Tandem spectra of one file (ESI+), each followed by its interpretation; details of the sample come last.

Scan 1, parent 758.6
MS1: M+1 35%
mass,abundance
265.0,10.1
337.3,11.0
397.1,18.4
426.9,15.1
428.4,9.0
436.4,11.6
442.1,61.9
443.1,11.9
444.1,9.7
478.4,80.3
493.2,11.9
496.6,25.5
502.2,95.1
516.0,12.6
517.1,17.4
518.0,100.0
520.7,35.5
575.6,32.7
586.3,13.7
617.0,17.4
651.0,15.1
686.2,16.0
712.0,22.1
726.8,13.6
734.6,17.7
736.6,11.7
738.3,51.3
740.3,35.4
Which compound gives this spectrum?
Best ion formula, uncertain: C42H81NO8P+. RT = 2569 s Energy setting: 35.

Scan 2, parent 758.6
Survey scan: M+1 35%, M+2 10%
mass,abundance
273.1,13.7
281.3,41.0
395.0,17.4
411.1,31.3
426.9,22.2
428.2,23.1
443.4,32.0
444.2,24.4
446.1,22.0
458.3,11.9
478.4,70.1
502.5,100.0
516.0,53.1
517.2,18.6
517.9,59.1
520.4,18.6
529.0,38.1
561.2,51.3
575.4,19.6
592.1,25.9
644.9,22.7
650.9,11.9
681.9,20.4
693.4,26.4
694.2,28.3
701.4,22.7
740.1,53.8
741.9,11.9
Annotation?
Best ion formula, uncertain: C42H81NO8P+. RT = 2571 s Energy setting: 35.

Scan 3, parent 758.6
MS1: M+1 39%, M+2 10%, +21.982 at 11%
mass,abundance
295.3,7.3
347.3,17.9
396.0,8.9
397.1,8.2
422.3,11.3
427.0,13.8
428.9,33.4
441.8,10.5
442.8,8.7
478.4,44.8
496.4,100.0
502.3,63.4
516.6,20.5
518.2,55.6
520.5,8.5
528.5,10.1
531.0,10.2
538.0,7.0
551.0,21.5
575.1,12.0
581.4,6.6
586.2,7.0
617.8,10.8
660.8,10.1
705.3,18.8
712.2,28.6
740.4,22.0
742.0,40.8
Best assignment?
Best ion formula, uncertain: C42H81NO8P+. RT = 2609 s Energy setting: 35.

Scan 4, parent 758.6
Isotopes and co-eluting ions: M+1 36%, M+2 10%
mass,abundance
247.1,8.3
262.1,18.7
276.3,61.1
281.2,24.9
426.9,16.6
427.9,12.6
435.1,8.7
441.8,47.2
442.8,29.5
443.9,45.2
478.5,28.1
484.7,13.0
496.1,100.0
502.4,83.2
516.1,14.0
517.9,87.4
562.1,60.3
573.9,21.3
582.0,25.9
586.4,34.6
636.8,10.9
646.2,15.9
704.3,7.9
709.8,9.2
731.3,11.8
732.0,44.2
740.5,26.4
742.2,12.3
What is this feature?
Best ion formula, uncertain: C42H81NO8P+. RT = 2621 s Energy setting: 35.

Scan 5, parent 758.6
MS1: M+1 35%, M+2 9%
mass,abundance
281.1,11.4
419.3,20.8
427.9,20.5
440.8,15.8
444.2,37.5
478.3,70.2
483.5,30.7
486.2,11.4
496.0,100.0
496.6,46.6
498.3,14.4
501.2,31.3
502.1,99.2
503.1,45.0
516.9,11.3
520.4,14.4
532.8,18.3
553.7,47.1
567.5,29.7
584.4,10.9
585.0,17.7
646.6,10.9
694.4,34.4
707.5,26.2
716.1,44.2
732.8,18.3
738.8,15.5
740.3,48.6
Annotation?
Best ion formula, uncertain: C42H81NO8P+. RT = 2635 s Energy setting: 35.

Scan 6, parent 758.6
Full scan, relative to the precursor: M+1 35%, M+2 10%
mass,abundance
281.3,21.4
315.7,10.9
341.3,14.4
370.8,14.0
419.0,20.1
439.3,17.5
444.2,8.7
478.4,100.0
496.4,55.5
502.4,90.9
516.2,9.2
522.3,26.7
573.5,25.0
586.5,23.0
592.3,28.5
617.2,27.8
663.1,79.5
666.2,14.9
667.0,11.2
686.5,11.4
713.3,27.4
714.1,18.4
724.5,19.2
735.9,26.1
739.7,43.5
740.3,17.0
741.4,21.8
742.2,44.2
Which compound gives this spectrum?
Best ion formula, uncertain: C42H81NO8P+. RT = 2667 s Energy setting: 35.

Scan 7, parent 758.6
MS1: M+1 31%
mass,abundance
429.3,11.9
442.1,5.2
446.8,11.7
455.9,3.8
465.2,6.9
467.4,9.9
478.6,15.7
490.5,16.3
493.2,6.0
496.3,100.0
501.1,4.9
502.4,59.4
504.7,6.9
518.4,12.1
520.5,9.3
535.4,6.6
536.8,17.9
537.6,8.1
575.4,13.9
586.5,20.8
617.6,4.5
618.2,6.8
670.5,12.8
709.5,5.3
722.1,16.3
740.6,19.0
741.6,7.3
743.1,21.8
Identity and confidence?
Best ion formula, uncertain: C42H81NO8P+. RT = 2702 s Energy setting: 35.

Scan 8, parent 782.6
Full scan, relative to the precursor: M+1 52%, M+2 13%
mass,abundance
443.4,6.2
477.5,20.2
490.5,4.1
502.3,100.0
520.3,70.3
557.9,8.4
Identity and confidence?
Probably PC 36:4, C44H80NO8P, as [M+H]+. This scan alone may not settle the call. (p = 0.76). RT = 2780 s Energy setting: 35.

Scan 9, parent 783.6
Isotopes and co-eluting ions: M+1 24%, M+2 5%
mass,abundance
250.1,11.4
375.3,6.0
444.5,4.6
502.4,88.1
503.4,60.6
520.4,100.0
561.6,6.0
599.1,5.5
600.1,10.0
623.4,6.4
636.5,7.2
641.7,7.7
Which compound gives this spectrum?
A weak lead: PC 36:4, C44H80NO8P, [M+H]+. What was isolated is the M+1 isotope of that ion. (p = 0.63). RT = 2780 s Energy setting: 35.

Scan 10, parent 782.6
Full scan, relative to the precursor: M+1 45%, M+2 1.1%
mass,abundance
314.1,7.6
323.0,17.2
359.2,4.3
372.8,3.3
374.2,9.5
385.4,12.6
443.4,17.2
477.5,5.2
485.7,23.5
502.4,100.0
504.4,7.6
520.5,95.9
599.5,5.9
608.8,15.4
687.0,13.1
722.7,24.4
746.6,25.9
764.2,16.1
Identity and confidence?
Probably PC 36:4, C44H80NO8P, as [M+H]+. This scan alone may not settle the call. (p = 0.79). RT = 2782 s Energy setting: 35.

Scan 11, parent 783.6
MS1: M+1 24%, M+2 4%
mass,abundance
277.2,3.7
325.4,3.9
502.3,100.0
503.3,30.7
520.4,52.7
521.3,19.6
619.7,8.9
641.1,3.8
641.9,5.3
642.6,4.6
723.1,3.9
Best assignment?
Best ion formula, uncertain: C44H81NO8P+. What was isolated is the M+1 isotope of that ion. (p = 0.62). RT = 2782 s Energy setting: 35.

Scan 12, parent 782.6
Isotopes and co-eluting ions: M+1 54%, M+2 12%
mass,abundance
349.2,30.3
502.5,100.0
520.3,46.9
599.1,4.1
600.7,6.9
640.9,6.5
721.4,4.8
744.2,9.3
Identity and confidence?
Probably PC 36:4, C44H80NO8P, as [M+H]+. This scan alone may not settle the call. (p = 0.78). RT = 2784 s Energy setting: 35.

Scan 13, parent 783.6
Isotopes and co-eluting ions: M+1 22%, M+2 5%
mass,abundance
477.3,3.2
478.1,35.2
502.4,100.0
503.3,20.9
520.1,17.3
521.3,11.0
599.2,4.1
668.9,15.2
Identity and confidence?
A weak lead: PC 36:4, C44H80NO8P, [M+H]+. What was isolated is the M+1 isotope of that ion. (p = 0.65). RT = 2784 s Energy setting: 35.

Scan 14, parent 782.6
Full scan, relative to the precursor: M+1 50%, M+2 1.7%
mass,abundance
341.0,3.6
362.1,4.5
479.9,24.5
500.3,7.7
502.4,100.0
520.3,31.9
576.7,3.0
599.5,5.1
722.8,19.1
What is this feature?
Probably PC 36:4, C44H80NO8P, as [M+H]+. This scan alone may not settle the call. (p = 0.80). RT = 2785 s Energy setting: 35.

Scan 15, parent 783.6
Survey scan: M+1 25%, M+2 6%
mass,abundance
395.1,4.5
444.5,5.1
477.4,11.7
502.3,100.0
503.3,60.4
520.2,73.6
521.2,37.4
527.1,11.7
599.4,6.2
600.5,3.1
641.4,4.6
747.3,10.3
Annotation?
A weak lead: PC 36:4, C44H80NO8P, [M+H]+. What was isolated is the M+1 isotope of that ion. (p = 0.67). RT = 2785 s Energy setting: 35.

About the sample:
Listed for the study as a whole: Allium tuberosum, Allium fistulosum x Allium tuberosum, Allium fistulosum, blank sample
Mass spectrometer: LTQ-FT (Thermo Fisher Scientific)
Sample: tissue: leaf; cultivar: Kinumidori; organism: Allium tuberosum
Study: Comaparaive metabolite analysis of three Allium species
